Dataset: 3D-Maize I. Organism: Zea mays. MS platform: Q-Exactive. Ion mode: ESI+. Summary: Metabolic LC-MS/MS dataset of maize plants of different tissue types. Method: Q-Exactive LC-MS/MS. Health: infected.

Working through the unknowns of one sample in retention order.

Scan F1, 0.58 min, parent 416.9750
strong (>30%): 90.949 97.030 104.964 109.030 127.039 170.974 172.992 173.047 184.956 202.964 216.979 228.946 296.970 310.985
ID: Reads as inorganic or metal-containing ion. (p = 0.80)

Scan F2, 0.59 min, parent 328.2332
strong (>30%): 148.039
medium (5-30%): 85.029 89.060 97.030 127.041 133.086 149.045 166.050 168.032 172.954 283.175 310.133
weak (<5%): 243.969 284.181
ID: Tentative composition C14H34NO7+. This scan alone may not settle the call.

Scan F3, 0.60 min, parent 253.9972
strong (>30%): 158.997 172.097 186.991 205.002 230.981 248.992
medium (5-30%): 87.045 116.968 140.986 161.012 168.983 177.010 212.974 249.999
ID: Reads as metal adduct ion. (p = 0.85)

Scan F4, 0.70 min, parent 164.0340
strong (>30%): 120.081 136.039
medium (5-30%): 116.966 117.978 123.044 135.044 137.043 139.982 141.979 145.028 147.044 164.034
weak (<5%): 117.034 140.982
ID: Ion formula C8H6NO3+; adduct and structure open. This scan alone may not settle the call. (p = 0.97).
Peak formulas, by exact mass: 164.034: C8H6NO3+ precursor; 136.039: C7H6NO2+ loss of CO
Chance of each structure for C8H5NO3 [M+H]+: 6-hydroxy-1,3-benzoxazole-2-carbaldehyde, O=Cc1nc2ccc(O)cc2o1: 22%; 5-hydroxy-1,3-benzoxazole-2-carbaldehyde, O=Cc1nc2cc(O)ccc2o1: 11%; something else: 67%

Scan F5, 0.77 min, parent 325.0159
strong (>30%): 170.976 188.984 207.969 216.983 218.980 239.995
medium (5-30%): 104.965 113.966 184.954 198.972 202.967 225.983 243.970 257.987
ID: Reads as inorganic or metal-containing ion. (p = 0.80)

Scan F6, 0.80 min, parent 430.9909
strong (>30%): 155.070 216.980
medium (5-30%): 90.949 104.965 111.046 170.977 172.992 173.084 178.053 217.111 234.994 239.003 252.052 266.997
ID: Ranked ion formulas (unconfirmed): C15H16BrN2O6S+ 0.16.

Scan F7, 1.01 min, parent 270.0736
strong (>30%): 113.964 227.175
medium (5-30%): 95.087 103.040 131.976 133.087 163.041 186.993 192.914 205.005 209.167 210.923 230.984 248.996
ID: Tentative composition C10H17KNO5+. Another ion of the same compound would help confirm this. Much of the strong signal is not assigned to this ion.

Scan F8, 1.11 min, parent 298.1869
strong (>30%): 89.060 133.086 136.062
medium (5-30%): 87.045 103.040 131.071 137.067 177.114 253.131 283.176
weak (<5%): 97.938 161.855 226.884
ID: Tentative composition C12H28NO7+. This spectrum alone may not be enough to confirm it.

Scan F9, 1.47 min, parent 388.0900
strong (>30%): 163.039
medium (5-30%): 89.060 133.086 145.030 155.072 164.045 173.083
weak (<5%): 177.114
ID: Ion C15H18NO11+, likely [M+NH4]+ of C15H14O11; structure open. (p = 0.89).
Peak formulas, by exact mass: 163.039: C9H7O3+; 155.072: C11H9N+•; 133.086: C6H13O3+; 89.060: C4H9O2+
Chance of each structure for C15H14O11 [M+NH4]+: 2-O-Caffeoylhydroxycitric acid, O=C(O)CC(O)(C(=O)O)C(OC(=O)C=Cc1ccc(O)c(O)c1)C(=O)O: 23%; something else: 77%

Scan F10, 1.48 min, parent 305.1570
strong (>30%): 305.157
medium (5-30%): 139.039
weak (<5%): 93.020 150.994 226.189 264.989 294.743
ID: Likely Hexaethylene glycol, OCCOCCOCCOCCOCCOCCO (C12H26O7, [M+Na]+). Class: Organooxygen compounds. Another ion of the same compound would help confirm this. (p = 0.88).
Peak formulas, by exact mass: 305.157: C12H26NaO7+ precursor; 139.039: C7H7O3+

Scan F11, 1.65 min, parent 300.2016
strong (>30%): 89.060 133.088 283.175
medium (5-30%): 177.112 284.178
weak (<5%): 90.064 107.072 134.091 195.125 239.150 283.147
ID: Tentative composition C12H30NO7+. Another ion of the same compound would help confirm this. (p = 0.75).
Peak formulas, by exact mass: 283.175: C12H27O7+ loss of NH3; 89.060: C4H9O2+

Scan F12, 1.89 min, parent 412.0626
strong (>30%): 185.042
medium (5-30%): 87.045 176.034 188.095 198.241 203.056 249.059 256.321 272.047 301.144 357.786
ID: Tentative composition C15H19KNO10+. Another ion of the same compound would help confirm this.

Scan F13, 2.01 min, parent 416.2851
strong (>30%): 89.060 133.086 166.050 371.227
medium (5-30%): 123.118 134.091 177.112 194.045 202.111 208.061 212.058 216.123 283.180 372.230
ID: Tentative composition C18H42NO9+. Class: Organooxygen compounds. (p = 0.84).
Peak formulas, by exact mass: 371.227: C16H35O9+ loss of C2H7N; 216.123: C10H18NO4+; 177.112: C8H17O4+; 166.050: C8H8NO3+; 133.086: C6H13O3+; 89.060: C4H9O2+

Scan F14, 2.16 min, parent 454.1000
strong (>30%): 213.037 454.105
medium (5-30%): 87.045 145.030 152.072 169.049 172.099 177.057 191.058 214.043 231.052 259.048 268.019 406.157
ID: Low-mass fragments fit 152.072 C8H10NO2+. Ranked ion formulas (unconfirmed): C14H27NNaO10P2+ 0.17.

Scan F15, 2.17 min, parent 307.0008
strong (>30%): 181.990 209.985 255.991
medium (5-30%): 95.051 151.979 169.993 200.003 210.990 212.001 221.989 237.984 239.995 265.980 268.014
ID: Probably not a sample metabolite as such: iron adduct ion, FeC11H11N2O5+. (p = 0.84)

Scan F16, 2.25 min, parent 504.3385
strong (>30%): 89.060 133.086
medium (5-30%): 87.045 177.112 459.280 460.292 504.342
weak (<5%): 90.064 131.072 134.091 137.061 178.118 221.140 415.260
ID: Tentatively CCOCCOCCOCCOCCOCCOCCOCCOCCOCCOCCO (C22H46O11, [M+NH4]+). (p = 0.63).
Peak formulas, by exact mass: 504.342: C22H50NO11+ precursor; 459.280: C20H43O11+ loss of C2H7N; 177.112: C8H17O4+; 133.086: C6H13O3+; 89.060: C4H9O2+; 87.045: C4H7O2+
Chance of each structure for C22H46O11 [M+NH4]+: CCOCCOCCOCCOCCOCCOCCOCCOCCOCCOCCO: 63%; OCCOCCOCCOCCOCCCCOCCOCCOCCOCCOCCO: 3%; something else: 34%

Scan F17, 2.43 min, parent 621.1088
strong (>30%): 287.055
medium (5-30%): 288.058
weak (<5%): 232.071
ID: Ion C27H25O17+, likely [M]+ of C27H25O17; structure open. (p = 0.82).
Peak formulas, by exact mass: 287.055: C15H11O6+
Chance of each structure for C27H25O17 [M]+: Cyanidin 3-(3'',6''-dimalonylglucoside), O=C(O)CC(=O)OCC1OC(Oc2cc3c(O)cc(O)cc3[o+]c2-c2ccc(O)c(O)c2)C(O)C(OC(=O)CC(=O)O)C1O: 9%; O=C(O)CC(=O)OC1OC(CO)C(Oc2cc3c(O)cc(O)cc3[o+]c2-c2ccc(O)c(O)c2)C(O)C1OC(=O)CC(=O)O: 7%; something else: 84%

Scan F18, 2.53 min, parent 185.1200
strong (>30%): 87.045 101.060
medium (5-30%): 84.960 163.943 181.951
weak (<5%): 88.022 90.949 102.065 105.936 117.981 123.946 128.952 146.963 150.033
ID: No confident match or formula.

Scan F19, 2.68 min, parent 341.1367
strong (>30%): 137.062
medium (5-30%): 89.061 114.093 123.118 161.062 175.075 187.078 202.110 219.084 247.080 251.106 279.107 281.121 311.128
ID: Tentative composition C20H21O5+. This scan alone may not settle the call. Much of the strong signal is not assigned to this ion.

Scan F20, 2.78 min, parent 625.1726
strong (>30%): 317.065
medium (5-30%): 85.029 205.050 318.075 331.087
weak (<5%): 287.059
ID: Tentative composition C28H33O16+. This scan alone may not settle the call. (p = 0.58).
Peak formulas, by exact mass: 331.087: C10H19O12+; 318.075: C16H14O7+•; 317.065: C16H13O7+; 205.050: C11H9O4+; 85.029: C4H5O2+

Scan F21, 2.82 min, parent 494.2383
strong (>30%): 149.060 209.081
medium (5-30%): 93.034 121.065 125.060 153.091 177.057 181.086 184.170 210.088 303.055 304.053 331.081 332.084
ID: Ion formula C25H36NO9+; adduct and structure open. This scan alone may not settle the call. (p = 0.95).
Peak formulas, by exact mass: 209.081: C11H13O4+; 184.170: C11H22NO+; 181.086: C10H13O3+; 177.057: C13H7N+•; 153.091: C9H13O2+; 149.060: C9H9O2+; 125.060: C7H9O2+; 121.065: C8H9O+; 93.034: C6H5O+

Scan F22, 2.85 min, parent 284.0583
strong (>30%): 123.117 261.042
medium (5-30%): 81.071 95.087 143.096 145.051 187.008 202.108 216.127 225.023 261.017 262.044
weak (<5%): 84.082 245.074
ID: Low-mass fragments fit 145.051 C7H5N4+, 81.071 C6H9+.

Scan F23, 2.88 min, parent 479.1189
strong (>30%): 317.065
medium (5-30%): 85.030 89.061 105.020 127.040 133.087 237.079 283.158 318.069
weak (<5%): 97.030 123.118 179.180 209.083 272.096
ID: Ion formula C22H23O12+; adduct and structure open. This scan alone may not settle the call. (p = 0.98).
Peak formulas, by exact mass: 317.065: C16H13O7+; 127.040: C6H7O3+

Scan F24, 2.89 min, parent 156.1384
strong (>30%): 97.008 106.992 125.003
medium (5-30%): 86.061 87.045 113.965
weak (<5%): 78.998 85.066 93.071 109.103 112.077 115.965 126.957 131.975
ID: Ion formula C9H18NO+; adduct and structure open. May be an in-source fragment. Much of the strong signal is not assigned to this ion.

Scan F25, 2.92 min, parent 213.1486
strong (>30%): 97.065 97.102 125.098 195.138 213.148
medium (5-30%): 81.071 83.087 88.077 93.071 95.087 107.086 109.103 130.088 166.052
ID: Tentative composition C12H21O3+. This spectrum alone may not be enough to confirm it. (p = 0.72).
Peak formulas, by exact mass: 213.148: C12H21O3+ precursor; 195.138: C12H19O2+ loss of H2O; 107.086: C8H11+; 97.102: C7H13+; 97.065: C6H9O+

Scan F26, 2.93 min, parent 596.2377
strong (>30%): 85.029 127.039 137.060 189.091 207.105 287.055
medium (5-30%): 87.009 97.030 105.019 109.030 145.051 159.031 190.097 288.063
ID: Tentative composition C28H38NO13+. This scan alone may not settle the call. (p = 0.72).
Peak formulas, by exact mass: 288.063: C15H12O6+•; 287.055: C15H11O6+; 207.105: C15H13N+•; 189.091: C12H13O2+; 159.031: C9H5NO2+•; 137.060: C8H9O2+; 127.039: C6H7O3+; 105.019: C3H5O4+; 85.029: C4H5O2+

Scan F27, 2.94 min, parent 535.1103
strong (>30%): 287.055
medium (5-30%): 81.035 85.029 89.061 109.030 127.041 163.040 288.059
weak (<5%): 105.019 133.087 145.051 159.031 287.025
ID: [M+H]+ of C24H22O14; a weak lead is UNII-Y21Y84KXUM, O=C(O)CC(=O)OCC1OC(Oc2c(-c3ccc(O)cc3)oc3cc(O)cc(O)c3c2=O)C(O)C(O)C1O or something close to it. (p = 0.67).
Peak formulas, by exact mass: 287.055: C15H11O6+; 287.025: C7H11O12+; 163.040: C9H7O3+; 85.029: C4H5O2+
Chance of each structure for C24H22O14 [M+H]+: UNII-Y21Y84KXUM, O=C(O)CC(=O)OCC1OC(Oc2c(-c3ccc(O)cc3)oc3cc(O)cc(O)c3c2=O)C(O)C(O)C1O: 67%; something else: 33%

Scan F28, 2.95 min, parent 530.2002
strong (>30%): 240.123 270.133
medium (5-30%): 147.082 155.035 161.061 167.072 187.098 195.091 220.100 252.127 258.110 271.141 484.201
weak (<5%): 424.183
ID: Tentative composition C25H33NNaO10+. Another ion of the same compound would help confirm this. (p = 0.80).
Peak formulas, by exact mass: 271.141: C10H23O8+; 258.110: C13H17NNaO3+; 240.123: C12H18NO4+; 187.098: C9H15O4+; 161.061: C10H9O2+

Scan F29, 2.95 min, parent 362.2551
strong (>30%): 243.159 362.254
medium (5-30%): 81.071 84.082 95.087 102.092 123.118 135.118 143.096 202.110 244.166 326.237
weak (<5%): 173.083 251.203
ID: Tentative composition C18H36NO6+. This scan alone may not settle the call.
